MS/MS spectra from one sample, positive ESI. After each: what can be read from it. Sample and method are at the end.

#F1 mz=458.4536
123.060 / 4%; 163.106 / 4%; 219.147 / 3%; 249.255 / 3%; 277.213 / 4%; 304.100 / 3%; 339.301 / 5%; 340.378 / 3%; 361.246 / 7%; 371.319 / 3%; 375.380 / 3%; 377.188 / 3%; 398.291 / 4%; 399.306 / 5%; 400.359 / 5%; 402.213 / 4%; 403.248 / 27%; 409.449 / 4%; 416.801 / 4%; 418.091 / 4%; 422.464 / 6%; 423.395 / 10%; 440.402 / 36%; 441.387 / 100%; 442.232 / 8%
Best ion formula, uncertain: C28H60NO3+. A better scan would help confirm this. Much of the strong signal is not assigned to this ion. Eluted at 58.2 min.

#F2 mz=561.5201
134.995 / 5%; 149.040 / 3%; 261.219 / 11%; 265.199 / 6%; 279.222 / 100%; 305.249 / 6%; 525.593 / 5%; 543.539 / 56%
Best ion formula, uncertain: C37H69O3+. A better scan would help confirm this. Much of the strong signal is not assigned to this ion. Eluted at 57.7 min.

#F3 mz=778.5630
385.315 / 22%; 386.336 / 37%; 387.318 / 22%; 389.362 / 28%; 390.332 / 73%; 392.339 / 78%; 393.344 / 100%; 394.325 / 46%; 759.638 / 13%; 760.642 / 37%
Best ion formula, uncertain: C45H79NO7P+. What was isolated is the M+2 isotope of that ion. Eluted at 57.7 min.

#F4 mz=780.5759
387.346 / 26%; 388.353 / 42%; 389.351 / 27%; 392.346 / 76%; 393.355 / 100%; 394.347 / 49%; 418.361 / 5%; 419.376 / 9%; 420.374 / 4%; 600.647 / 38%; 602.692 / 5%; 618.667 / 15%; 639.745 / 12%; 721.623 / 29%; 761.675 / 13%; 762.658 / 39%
Best ion formula, uncertain: C45H81NO7P+. What was isolated is the M+2 isotope of that ion. Eluted at 58.5 min.

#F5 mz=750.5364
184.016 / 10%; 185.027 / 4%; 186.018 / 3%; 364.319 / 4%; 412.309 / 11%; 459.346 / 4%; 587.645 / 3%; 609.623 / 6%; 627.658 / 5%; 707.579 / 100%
Composition C41H78NNaO7P+; not identified further. A better scan would help confirm this. Much of the strong signal is not assigned to this ion. Eluted at 58.1 min.

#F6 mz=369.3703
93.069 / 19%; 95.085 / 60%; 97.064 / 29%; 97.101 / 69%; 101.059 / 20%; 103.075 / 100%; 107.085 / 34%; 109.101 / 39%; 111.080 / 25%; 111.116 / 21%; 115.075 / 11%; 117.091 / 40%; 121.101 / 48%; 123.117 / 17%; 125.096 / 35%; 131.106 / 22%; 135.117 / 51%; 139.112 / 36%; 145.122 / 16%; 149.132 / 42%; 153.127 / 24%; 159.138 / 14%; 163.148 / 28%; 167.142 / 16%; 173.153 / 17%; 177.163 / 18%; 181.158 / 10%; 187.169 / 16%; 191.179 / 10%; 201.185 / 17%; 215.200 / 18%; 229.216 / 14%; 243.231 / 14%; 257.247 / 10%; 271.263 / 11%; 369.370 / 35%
Assigned ions: 149.132 C11H17+, 135.117 C10H15+, 121.101 C9H13+, 103.075 C5H11O2+, 97.101 C7H13+, 95.085 C7H11+. [M+H]+ of C24H48O2; a weak lead is Methyl tricosanoate, CCCCCCCCCCCCCCCCCCCCCCC(=O)OC or something close to it. Likely class: Fatty Acyls. (p = 0.52). Eluted at 58.1 min.
Candidates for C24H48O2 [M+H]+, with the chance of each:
  0.40 Methyl tricosanoate, CCCCCCCCCCCCCCCCCCCCCCC(=O)OC
  0.05 Ethyl docosanoate, CCCCCCCCCCCCCCCCCCCCCC(=O)OCC
  0.55 other

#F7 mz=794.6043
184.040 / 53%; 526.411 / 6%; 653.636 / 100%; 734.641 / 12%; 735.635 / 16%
Best ion formula, uncertain: C46H85NO7P+. A better scan would help confirm this. Eluted at 57.8 min.

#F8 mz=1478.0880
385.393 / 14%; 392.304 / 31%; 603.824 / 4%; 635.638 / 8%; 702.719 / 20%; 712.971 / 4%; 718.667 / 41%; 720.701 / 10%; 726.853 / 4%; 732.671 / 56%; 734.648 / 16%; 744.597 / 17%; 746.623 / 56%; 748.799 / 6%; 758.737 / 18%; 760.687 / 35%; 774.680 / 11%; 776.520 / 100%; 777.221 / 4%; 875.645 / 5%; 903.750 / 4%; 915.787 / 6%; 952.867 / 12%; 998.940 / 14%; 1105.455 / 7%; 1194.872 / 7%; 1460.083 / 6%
Best ion formula, uncertain: C82H156N2NaO14P2+. Another ion of the same compound would help confirm this. Much of the strong signal is not assigned to this ion. Eluted at 57.7 min.

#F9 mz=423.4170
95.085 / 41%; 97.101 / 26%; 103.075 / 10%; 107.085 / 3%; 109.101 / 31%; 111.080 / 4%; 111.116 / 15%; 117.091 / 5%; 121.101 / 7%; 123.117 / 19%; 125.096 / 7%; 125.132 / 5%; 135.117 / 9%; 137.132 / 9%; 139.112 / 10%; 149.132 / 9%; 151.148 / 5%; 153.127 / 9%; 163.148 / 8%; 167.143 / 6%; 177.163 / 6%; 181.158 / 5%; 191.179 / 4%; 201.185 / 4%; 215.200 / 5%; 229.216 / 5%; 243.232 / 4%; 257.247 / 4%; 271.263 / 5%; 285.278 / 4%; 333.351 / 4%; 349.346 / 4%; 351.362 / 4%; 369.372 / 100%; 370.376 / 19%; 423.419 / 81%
Formula candidates: C28H55O2+ 0.88. If right, neutral C28H54O2, [M+H]+. If C28H55O2+: peaks explained: 369.372 C24H49O2+, 95.085 C7H11+. Eluted at 58.1 min.

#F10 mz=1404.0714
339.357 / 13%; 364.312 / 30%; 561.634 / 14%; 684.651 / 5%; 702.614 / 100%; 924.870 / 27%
Best ion formula, uncertain: C78H153N2O14P2+. Another ion of the same compound would help confirm this. Much of the strong signal is not assigned to this ion. Eluted at 57.8 min.

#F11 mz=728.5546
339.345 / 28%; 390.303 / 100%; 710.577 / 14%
Tentatively the lipid PE 36:1 (C41H80NO8P, [M+H-H2O]+). A better scan would help confirm this. (p = 0.70). Eluted at 57.9 min.

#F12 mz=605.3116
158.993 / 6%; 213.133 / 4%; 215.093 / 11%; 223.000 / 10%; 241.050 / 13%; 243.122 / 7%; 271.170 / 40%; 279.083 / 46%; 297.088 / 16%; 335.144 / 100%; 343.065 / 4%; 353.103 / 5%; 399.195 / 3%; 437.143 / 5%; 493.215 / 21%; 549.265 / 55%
Composition C33H51O6P2+; not identified further. A better scan would help confirm this. Eluted at 58.0 min.

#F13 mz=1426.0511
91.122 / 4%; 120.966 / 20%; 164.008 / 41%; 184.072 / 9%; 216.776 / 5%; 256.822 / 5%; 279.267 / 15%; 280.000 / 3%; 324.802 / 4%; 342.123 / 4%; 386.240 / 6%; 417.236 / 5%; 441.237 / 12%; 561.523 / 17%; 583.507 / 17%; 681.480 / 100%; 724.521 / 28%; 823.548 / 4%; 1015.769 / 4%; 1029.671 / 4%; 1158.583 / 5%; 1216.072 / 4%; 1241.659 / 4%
Best ion formula, uncertain: C78H152N2NaO14P2+. Another ion of the same compound would help confirm this. Much of the strong signal is not assigned to this ion. Eluted at 58.0 min.

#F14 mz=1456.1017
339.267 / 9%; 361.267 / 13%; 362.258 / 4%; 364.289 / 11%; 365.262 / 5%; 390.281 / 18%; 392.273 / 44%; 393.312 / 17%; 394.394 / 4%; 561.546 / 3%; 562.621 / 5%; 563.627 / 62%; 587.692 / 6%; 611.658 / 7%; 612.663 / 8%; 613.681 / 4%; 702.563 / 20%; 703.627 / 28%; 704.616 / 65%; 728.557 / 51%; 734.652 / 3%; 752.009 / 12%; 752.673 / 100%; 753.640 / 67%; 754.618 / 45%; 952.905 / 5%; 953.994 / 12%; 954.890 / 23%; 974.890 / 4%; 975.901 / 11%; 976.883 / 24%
Best ion formula, uncertain: C82H157N2O14P2+. Another ion of the same compound would help confirm this. Much of the strong signal is not assigned to this ion. Eluted at 58.3 min.

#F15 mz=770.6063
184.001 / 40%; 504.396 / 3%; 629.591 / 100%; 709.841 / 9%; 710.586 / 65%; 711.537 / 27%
Neutral losses: C3H9N to 711.537, C2H4O2 to 710.586, C2H8NO4P to 629.591. Eluted at 57.9 min.

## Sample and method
Source: Homo sapiens
MS platform: LTQ Orbitrap Velos
Material: Calu-3 2B4 cells
Method: lipidomics, positive mode
Treatment: MERS-CoV expressing RFP infection
Time: 7 hours
Title: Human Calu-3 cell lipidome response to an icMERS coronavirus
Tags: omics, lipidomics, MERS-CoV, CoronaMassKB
